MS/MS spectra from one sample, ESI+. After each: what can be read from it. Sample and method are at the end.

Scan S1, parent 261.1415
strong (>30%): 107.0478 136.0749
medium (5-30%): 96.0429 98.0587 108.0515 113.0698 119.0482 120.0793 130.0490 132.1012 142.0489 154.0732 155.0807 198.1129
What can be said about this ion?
Best ion formula, uncertain: C11H21N2O5+. Retention 124 s.
Assigned peaks: 96.0429 C5H6NO+; 98.0587 C5H8NO+; 107.0478 C7H7O+; 113.0698 C5H9N2O+; 119.0482 C8H7O+; 130.0490 C5H8NO3+; 132.1012 C6H14NO2+; 136.0749 C8H10NO+; 142.0489 C6H8NO3+; 155.0807 C7H11N2O2+; 198.1129 C10H16NO3+

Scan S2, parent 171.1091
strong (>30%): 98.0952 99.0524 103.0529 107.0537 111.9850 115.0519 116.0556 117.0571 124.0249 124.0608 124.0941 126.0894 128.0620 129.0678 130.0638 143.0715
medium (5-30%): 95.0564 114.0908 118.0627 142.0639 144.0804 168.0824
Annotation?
Losses from the precursor: CH3NO to 126.0894. Retention 105 s.

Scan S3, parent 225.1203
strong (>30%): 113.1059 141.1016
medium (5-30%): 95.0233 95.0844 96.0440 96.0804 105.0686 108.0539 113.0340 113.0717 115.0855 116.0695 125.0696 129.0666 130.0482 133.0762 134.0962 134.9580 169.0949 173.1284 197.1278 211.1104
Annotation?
Best ion formula, uncertain: C11H17N2O3+. A better scan would help confirm this. Retention 113 s.
Assigned peaks: 95.0233 C4H3N2O+; 95.0844 C7H11+; 96.0440 C5H6NO+; 96.0804 C6H10N+; 105.0686 C8H9+; 113.0340 C4H5N2O2+; 113.0717 C5H9N2O+; 113.1059 C6H13N2+; 115.0855 C5H11N2O+; 116.0695 C5H10NO2+; 125.0696 C6H9N2O+; 129.0666 C5H9N2O2+; 130.0482 C5H8NO3+; 133.0762 C8H9N2+; 134.0962 C9H12N+; 141.1016 C7H13N2O+; 169.0949 C8H13N2O2+; 197.1278 C10H17N2O2+

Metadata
Organism: Photorhabdus or Xenorhabdus
Mass spectrometer: impact
Preparation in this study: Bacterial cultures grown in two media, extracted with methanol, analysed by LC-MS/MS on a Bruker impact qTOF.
Method: Bruker impact qTOF LC-MS/MS
Extract: methanol
Material: bacterial culture extract
Project: PhotoXeno Thai screen
MassIVE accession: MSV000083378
